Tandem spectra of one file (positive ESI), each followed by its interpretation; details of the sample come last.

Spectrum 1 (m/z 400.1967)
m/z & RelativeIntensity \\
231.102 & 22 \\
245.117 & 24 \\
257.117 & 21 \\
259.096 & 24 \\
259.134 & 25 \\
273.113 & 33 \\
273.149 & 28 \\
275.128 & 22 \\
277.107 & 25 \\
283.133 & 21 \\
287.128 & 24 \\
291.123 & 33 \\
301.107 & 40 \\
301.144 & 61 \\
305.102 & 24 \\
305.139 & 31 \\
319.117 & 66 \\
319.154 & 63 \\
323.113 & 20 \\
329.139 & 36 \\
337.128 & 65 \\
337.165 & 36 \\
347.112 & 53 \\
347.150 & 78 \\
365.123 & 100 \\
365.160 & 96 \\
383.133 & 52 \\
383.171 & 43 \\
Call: C19H30NO8+; most likely C19H26O8 as [M+NH4]+. No structure assigned. Confidence 0.98. Eluted at 4.8 min.
Fragment ions: 383.171 C19H27O8+ loss of NH3; 365.160 C19H25O7+ loss of H2O + NH3; 347.150 C19H23O6+ loss of 2 H2O + NH3; 337.165 C18H25O6+ loss of CH5NO2; 337.128 C17H21O7+ loss of C2H9NO; 329.139 C19H21O5+ loss of H9NO3; 323.113 C16H19O7+ loss of C3H11NO; 319.154 C18H23O5+ loss of CH7NO3; 319.117 C17H19O6+ loss of C2H11NO2; 305.139 C17H21O5+ loss of C2H9NO3; 305.102 C16H17O6+ loss of C3H13NO2; 301.144 C18H21O4+ loss of CH9NO4; 301.107 C17H17O5+ loss of C2H13NO3; 291.123 C16H19O5+; 287.128 C17H19O4+; 283.133 C18H19O3+; 275.128 C16H19O4+; 273.149 C17H21O3+; 273.113 C16H17O4+; 259.134 C16H19O3+; 257.117 C16H17O3+

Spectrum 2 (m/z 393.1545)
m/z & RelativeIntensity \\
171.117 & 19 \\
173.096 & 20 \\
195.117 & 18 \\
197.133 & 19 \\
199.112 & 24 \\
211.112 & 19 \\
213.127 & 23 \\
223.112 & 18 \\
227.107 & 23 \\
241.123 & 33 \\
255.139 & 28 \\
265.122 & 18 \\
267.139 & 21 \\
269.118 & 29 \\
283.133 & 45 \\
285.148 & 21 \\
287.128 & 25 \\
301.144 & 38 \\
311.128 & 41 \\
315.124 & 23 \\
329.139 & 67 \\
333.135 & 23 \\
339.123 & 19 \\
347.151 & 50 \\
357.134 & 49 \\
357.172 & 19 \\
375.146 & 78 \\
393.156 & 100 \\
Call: Composition C20H25O8+; not identified further. Confidence 1.00. Eluted at 4.8 min.
Fragment ions: 393.156 C20H25O8+ precursor; 357.134 C20H21O6+ loss of 2 H2O; 339.123 C20H19O5+ loss of 3 H2O; 329.139 C19H21O5+ loss of CH2O2 + H2O; 311.128 C19H19O4+ loss of CH6O4; 301.144 C18H21O4+ loss of C2H4O4; 287.128 C17H19O4+; 285.148 C18H21O3+; 283.133 C18H19O3+; 269.118 C17H17O3+; 267.139 C18H19O2+; 265.122 C18H17O2+; 255.139 C17H19O2+; 241.123 C16H17O2+; 227.107 C15H15O2+; 223.112 C16H15O+; 213.127 C15H17O+; 211.112 C15H15O+; 199.112 C14H15O+; 197.133 C15H17+; 195.117 C15H15+; 173.096 C12H13O+; 171.117 C13H15+

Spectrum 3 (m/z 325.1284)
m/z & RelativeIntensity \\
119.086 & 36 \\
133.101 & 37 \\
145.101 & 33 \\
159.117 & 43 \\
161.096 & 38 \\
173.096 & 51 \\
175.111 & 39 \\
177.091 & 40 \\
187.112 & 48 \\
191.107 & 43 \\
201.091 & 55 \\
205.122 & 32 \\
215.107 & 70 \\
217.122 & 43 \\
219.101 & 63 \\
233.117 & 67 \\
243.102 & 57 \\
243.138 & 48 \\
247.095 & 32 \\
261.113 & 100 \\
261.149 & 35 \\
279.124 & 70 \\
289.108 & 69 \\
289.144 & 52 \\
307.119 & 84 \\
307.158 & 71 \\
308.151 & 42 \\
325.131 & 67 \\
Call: Mass differences fit 2 H2O to 289.108, CH2O2 to 279.124, CH2O2 + H2O to 261.113. Fragments with one fitting formula: 159.117 C12H15+, 145.101 C11H13+, 133.101 C10H13+, 119.086 C9H11+. Eluted at 4.3 min.

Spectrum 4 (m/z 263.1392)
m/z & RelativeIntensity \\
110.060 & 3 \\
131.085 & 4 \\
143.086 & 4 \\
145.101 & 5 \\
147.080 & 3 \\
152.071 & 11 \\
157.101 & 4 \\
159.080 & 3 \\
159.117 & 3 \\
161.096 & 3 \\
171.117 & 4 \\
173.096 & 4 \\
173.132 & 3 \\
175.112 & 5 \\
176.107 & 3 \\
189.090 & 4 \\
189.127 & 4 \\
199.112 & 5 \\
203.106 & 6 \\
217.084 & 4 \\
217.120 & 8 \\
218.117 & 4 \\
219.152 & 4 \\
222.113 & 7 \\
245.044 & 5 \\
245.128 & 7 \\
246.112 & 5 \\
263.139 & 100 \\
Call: Composition C14H19N2O3+; not identified further. A better scan would help confirm this. Confidence 0.94. Eluted at 4.2 min.
Fragment ions: 263.139 C14H19N2O3+ precursor; 246.112 C14H16NO3+ loss of NH3; 245.128 C14H17N2O2+ loss of H2O; 222.113 C12H16NO3+ loss of C2H3N; 218.117 C13H16NO2+ loss of CH3NO; 189.127 C13H17O+ loss of CH2N2O2; 189.090 C12H13O2+ loss of C2H6N2O; 176.107 C11H14NO+ loss of C3H5NO2; 175.112 C12H15O+ loss of C2H4N2O2; 173.132 C13H17+ loss of CH2N2O3; 173.096 C12H13O+ loss of C2H6N2O2; 171.117 C13H15+ loss of CH4N2O3; 161.096 C11H13O+; 159.117 C12H15+; 159.080 C11H11O+; 157.101 C12H13+; 152.071 C8H10NO2+; 147.080 C10H11O+; 145.101 C11H13+; 143.086 C11H11+; 131.085 C10H11+; 110.060 C6H8NO+

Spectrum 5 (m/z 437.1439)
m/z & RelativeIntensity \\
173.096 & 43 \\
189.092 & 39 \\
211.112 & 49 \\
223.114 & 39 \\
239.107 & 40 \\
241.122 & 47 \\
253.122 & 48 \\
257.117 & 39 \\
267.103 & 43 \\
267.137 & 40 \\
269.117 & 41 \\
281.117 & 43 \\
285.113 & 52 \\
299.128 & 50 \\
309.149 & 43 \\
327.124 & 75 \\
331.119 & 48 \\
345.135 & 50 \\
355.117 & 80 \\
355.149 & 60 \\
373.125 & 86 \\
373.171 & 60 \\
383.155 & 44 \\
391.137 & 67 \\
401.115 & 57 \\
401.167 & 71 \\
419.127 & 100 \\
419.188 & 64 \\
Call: Reads as calcium adduct ion (CaC15H29N2O10+). Confidence 0.58. Eluted at 4.3 min.

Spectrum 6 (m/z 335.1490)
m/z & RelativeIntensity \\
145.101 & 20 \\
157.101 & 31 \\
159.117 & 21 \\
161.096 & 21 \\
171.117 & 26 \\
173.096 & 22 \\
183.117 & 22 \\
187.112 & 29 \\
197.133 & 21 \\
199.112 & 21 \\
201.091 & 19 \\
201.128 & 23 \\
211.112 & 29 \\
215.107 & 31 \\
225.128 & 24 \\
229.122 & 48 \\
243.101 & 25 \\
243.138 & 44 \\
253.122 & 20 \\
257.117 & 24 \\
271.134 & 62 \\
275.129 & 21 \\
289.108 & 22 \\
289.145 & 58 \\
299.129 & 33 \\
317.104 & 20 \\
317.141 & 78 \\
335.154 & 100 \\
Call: Mass differences fit 2 H2O to 299.129, CH2O2 to 289.145, CH2O2 + H2O to 271.134, C6H10O5 to 173.096. Fragments with one fitting formula: 171.117 C13H15+, 159.117 C12H15+, 157.101 C12H13+, 145.101 C11H13+. Eluted at 4.8 min.

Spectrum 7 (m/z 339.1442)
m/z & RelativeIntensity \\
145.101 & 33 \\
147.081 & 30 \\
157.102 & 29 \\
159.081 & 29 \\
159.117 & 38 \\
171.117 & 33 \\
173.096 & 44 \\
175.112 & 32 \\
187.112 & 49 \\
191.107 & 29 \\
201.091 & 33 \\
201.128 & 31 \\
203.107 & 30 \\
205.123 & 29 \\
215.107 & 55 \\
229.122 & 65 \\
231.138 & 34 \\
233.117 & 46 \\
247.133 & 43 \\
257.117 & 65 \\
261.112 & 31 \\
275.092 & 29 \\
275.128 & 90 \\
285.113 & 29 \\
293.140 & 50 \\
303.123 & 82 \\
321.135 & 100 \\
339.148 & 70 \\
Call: Mass differences fit H2O to 321.135, 2 H2O to 303.123, CH2O2 to 293.140, CH2O2 + H2O to 275.128. Fragments with one fitting formula: 171.117 C13H15+, 159.117 C12H15+, 157.102 C12H13+, 145.101 C11H13+. Eluted at 4.6 min.

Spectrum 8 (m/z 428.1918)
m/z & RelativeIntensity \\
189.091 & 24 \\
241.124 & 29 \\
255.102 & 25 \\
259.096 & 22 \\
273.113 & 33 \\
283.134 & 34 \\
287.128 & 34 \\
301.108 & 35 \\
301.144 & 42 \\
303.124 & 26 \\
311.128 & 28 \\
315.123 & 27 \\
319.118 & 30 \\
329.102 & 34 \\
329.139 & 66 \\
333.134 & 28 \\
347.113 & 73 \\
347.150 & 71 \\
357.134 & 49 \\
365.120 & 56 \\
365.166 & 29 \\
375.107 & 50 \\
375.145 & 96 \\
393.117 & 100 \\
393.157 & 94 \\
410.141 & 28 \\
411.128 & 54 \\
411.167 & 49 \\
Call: C20H30NO9+; most likely C20H26O9 as [M+NH4]+. No structure assigned. Confidence 0.96. Eluted at 4.2 min.
Fragment ions: 375.145 C20H23O7+ loss of 2 H2O + NH3; 357.134 C20H21O6+ loss of H9NO3; 347.150 C19H23O6+ loss of CH7NO3; 347.113 C18H19O7+ loss of C2H11NO2; 333.134 C18H21O6+ loss of C2H9NO3; 329.139 C19H21O5+ loss of CH9NO4; 329.102 C18H17O6+ loss of C2H13NO3; 319.118 C17H19O6+; 315.123 C18H19O5+; 311.128 C19H19O4+; 303.124 C17H19O5+; 301.144 C18H21O4+; 301.108 C17H17O5+; 287.128 C17H19O4+; 283.134 C18H19O3+; 189.091 C12H13O2+

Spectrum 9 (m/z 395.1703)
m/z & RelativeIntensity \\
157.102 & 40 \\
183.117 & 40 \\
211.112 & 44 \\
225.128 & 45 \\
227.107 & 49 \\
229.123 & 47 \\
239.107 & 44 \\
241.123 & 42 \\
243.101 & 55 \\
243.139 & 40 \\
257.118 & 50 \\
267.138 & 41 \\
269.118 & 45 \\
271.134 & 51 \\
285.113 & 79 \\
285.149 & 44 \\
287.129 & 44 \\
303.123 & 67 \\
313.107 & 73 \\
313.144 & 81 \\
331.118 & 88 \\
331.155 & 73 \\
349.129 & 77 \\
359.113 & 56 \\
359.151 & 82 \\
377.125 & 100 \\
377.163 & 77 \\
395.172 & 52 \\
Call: C20H27O8+; most likely C20H26O8 as [M+H]+. No structure assigned. Confidence 0.97. Eluted at 4.4 min.
Fragment ions: 395.172 C20H27O8+ precursor; 349.129 C18H21O7+ loss of C2H6O; 331.155 C19H23O5+ loss of CH2O2 + H2O; 331.118 C18H19O6+ loss of C2H8O2; 313.144 C19H21O4+ loss of CH6O4; 313.107 C18H17O5+ loss of C2H10O3; 303.123 C17H19O5+ loss of C3H8O3; 287.129 C17H19O4+; 285.149 C18H21O3+; 285.113 C17H17O4+; 271.134 C17H19O3+; 269.118 C17H17O3+; 267.138 C18H19O2+; 257.118 C16H17O3+; 243.139 C16H19O2+; 243.101 C15H15O3+; 241.123 C16H17O2+; 229.123 C15H17O2+; 227.107 C15H15O2+; 225.128 C16H17O+; 211.112 C15H15O+; 183.117 C14H15+; 157.102 C12H13+

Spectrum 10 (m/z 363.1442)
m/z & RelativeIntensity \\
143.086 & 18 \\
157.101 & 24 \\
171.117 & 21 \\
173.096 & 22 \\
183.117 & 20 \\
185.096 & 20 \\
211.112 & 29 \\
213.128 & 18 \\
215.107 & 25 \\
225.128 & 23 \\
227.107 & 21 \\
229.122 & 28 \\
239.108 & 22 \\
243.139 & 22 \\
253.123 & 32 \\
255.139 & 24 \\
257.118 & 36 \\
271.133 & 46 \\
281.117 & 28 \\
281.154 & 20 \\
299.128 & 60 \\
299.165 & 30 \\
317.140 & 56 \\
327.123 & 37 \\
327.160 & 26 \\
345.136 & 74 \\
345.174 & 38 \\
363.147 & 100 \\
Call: Mass differences fit 2 H2O to 327.123, CH2O2 to 317.140, CH2O2 + H2O to 299.128. Fragments with one fitting formula: 171.117 C13H15+, 157.101 C12H13+, 143.086 C11H11+. Eluted at 4.8 min.

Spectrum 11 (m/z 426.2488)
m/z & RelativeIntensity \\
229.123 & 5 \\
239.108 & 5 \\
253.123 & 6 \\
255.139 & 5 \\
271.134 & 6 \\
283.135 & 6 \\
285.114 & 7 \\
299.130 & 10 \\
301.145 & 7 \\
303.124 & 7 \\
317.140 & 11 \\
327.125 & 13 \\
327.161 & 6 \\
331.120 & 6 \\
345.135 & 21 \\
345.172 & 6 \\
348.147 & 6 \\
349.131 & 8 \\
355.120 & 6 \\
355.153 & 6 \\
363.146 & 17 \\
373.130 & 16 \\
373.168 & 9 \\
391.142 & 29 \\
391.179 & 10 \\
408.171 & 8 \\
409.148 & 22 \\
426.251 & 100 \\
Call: Ion formula probably C22H36NO7+. Another ion of the same compound would help confirm this. Some main peaks are unassigned, so the spectrum may be mixed. Eluted at 4.6 min.

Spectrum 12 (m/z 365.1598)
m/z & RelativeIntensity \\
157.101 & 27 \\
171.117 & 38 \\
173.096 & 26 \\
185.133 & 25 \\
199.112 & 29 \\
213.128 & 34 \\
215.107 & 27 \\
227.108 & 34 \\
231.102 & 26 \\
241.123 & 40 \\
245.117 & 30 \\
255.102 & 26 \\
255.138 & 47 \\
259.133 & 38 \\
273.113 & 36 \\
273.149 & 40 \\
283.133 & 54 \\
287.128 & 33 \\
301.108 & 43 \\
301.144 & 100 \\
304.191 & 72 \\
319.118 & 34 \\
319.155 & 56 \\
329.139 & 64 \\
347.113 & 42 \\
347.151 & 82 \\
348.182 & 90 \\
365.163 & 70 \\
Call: Mass differences fit 2 H2O to 329.139, CH2O2 to 319.155, C2H6O to 319.118, CH2O2 + H2O to 301.144. Fragments with one fitting formula: 171.117 C13H15+, 157.101 C12H13+. Eluted at 4.8 min.

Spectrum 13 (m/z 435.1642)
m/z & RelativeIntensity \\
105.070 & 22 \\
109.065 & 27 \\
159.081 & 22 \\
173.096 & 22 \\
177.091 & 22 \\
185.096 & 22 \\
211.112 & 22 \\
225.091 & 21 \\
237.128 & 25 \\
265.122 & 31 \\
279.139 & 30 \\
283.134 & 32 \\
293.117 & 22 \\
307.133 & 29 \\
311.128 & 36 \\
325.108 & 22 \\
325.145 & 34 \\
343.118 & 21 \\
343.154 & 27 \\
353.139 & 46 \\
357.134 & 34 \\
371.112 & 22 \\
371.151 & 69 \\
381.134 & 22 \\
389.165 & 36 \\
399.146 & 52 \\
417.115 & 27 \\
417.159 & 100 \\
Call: Reads as calcium adduct ion (CaC16H31N2O9+). Confidence 0.54. Eluted at 4.5 min.

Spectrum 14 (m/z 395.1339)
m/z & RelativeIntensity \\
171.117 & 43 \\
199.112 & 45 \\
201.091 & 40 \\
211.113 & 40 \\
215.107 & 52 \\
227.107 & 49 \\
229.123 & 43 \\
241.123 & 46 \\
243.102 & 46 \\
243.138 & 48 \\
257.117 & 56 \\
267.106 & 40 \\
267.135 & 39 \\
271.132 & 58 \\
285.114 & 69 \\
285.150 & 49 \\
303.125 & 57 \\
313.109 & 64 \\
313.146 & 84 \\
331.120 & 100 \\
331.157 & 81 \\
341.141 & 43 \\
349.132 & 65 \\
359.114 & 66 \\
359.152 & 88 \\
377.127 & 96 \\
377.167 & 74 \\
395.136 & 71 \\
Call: Composition C19H23O9+; not identified further. A better scan would help confirm this. Eluted at 4.3 min.

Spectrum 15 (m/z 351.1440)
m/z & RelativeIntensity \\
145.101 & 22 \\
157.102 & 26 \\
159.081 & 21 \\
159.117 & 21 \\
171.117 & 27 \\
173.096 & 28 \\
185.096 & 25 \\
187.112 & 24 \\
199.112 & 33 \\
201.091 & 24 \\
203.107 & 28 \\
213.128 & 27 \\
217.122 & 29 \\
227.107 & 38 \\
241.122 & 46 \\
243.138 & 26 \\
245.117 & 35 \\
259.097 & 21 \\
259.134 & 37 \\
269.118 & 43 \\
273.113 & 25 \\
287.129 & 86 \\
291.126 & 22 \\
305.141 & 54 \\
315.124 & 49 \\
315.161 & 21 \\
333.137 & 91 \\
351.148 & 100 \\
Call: Mass differences fit 2 H2O to 315.124, CH2O2 + H2O to 287.129. Fragments with one fitting formula: 171.117 C13H15+, 159.117 C12H15+, 157.102 C12H13+, 145.101 C11H13+. Eluted at 4.4 min.

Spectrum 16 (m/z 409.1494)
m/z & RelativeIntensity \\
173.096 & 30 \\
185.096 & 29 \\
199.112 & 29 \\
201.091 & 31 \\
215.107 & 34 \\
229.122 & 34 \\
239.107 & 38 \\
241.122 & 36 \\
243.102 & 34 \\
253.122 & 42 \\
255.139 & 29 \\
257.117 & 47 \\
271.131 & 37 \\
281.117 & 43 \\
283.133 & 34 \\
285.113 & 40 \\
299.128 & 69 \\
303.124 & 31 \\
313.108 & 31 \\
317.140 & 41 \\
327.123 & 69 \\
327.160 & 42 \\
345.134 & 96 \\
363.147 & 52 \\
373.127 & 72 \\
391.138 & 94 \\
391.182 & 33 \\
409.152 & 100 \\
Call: Mass differences fit H2O to 391.138, CH2O2 + H2O to 345.134. Fragments with one fitting formula: 173.096 C12H13O+. Eluted at 4.3 min.

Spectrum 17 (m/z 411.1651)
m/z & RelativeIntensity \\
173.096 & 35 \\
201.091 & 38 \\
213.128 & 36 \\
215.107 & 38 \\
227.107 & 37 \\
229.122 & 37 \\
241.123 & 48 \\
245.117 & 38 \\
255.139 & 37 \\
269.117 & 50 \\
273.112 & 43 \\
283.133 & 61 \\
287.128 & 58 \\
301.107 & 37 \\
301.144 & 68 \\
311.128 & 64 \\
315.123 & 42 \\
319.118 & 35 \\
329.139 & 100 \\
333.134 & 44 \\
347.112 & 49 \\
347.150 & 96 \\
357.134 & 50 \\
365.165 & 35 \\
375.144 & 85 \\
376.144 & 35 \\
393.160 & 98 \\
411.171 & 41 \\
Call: Tentatively Bruceine D, CC1=CC(=O)C(O)C2(C)C1CC1OC(=O)C(O)C3(O)C4(C)OCC13C2C(O)C4O or a related isomer (C20H26O9, [M+H]+). Confidence 0.69. Eluted at 4.6 min.
Fragment ions: 375.144 C20H23O7+ loss of 2 H2O; 357.134 C20H21O6+ loss of 3 H2O; 347.150 C19H23O6+ loss of CH2O2 + H2O; 347.112 C18H19O7+ loss of C2H8O2; 333.134 C18H21O6+ loss of C2H6O3; 329.139 C19H21O5+ loss of CH6O4; 319.118 C17H19O6+ loss of C3H8O3; 315.123 C18H19O5+ loss of C2H8O4; 311.128 C19H19O4+; 301.144 C18H21O4+; 301.107 C17H17O5+; 287.128 C17H19O4+; 283.133 C18H19O3+; 273.112 C16H17O4+; 269.117 C17H17O3+; 255.139 C17H19O2+; 245.117 C15H17O3+; 241.123 C16H17O2+; 229.122 C15H17O2+; 227.107 C15H15O2+; 215.107 C14H15O2+; 213.128 C15H17O+; 201.091 C13H13O2+; 173.096 C12H13O+

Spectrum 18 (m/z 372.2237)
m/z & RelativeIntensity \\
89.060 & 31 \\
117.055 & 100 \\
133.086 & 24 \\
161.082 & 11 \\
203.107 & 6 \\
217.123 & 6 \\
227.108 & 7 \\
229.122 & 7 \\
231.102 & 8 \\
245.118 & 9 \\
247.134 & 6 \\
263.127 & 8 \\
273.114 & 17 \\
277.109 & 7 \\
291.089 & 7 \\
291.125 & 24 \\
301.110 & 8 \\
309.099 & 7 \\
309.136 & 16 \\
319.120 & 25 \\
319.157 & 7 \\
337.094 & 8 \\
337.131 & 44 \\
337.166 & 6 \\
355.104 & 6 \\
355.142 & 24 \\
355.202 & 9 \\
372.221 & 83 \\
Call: Fragments with one fitting formula: 161.082 C8H9N4+, 133.086 C6H13O3+, 117.055 C5H9O3+, 89.060 C4H9O2+. Commonly read as 133.086 (polyethylene glycol unit), 89.060 (polyethylene glycol unit), though other structures fit. Eluted at 4.1 min.

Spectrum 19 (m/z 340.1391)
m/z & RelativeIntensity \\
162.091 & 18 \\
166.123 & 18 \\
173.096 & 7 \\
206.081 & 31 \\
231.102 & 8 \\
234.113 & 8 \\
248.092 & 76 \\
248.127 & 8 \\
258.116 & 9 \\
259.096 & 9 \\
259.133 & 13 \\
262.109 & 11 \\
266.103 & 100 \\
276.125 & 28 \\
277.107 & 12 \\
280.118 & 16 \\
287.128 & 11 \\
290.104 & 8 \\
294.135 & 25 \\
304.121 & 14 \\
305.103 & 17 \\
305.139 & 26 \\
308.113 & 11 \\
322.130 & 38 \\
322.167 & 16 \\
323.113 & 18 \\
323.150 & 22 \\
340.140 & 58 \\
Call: C16H22NO7+; most likely C16H21NO7 as [M+H]+. No structure assigned. Confidence 0.77. Eluted at 4.3 min.
Fragment ions: 340.140 C16H22NO7+ precursor; 323.113 C16H19O7+ loss of NH3; 308.113 C15H18NO6+ loss of CH4O; 305.103 C16H17O6+ loss of H2O + NH3; 294.135 C15H20NO5+ loss of CH2O2; 280.118 C14H18NO5+ loss of C2H4O2; 277.107 C15H17O5+ loss of CH5NO2; 266.103 C13H16NO5+ loss of C3H6O2; 259.096 C15H15O4+ loss of CH7NO3; 248.092 C13H14NO4+ loss of C3H8O3; 234.113 C13H16NO3+; 231.102 C14H15O3+; 206.081 C11H12NO3+; 173.096 C12H13O+; 166.123 C10H16NO+; 162.091 C10H12NO+

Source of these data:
Source given for the study: environmental samples
Instrument: Q Exactive
Study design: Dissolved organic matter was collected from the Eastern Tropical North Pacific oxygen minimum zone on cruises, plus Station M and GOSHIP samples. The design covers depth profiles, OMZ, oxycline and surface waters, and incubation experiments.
Extract: solid phase extraction (PPL), methanol
Method: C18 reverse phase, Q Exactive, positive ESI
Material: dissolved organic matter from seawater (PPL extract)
Data set: Lab ETNP 2017 and 2018
Keywords: DOM, marine metabolomes
Repository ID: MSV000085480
